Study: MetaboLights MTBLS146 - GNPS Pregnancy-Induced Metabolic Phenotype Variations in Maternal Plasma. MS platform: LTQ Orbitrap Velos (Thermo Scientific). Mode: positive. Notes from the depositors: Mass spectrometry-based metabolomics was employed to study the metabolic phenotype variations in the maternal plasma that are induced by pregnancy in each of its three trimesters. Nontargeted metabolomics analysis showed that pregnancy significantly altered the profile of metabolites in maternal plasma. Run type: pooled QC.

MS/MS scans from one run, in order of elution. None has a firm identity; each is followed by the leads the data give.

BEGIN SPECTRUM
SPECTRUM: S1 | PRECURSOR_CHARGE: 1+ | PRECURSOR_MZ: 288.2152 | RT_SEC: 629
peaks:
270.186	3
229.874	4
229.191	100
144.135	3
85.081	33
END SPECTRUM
Composition C15H30NO4+; not identified further. This scan alone may not settle the call. Some main peaks are unassigned, so the spectrum may be mixed.

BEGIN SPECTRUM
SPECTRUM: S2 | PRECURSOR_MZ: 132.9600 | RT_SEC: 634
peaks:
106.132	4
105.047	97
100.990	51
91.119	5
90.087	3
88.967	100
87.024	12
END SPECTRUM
Reads as inorganic or metal-containing ion. This scan alone may not settle the call.

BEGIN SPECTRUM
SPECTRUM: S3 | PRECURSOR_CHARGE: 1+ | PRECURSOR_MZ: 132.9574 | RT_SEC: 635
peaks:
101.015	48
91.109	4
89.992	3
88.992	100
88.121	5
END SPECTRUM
Reads as inorganic or metal-containing ion. This scan alone may not settle the call.

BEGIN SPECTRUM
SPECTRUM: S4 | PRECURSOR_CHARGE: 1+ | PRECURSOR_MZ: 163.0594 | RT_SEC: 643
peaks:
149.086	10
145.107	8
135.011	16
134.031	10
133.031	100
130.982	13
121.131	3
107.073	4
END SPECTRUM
Tentative composition C6H11O5+. This scan alone may not settle the call. Some main peaks are unassigned, so the spectrum may be mixed.

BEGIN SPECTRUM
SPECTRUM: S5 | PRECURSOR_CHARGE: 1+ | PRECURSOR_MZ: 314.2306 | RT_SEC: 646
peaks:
255.839	4
255.219	100
171.123	2
153.156	18
144.110	2
135.117	10 C10H15+
END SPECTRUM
Tentative composition C17H32NO4+. This scan alone may not settle the call.

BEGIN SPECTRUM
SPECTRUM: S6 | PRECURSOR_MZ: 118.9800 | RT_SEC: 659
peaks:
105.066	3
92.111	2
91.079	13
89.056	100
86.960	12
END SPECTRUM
Reads as inorganic or metal-containing ion. This scan alone may not settle the call.

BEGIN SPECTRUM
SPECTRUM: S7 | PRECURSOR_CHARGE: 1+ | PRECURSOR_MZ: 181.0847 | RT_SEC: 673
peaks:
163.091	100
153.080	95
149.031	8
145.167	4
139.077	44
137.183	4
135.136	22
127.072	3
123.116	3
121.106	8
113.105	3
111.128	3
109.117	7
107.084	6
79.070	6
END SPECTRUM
Tentative composition C10H13O3+. This scan alone may not settle the call. Some main peaks are unassigned, so the spectrum may be mixed.

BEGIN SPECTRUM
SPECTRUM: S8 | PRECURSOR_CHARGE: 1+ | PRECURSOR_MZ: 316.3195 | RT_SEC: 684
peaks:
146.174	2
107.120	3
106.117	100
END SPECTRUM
Tentative composition C19H42NO2+. This scan alone may not settle the call. Some main peaks are unassigned, so the spectrum may be mixed.
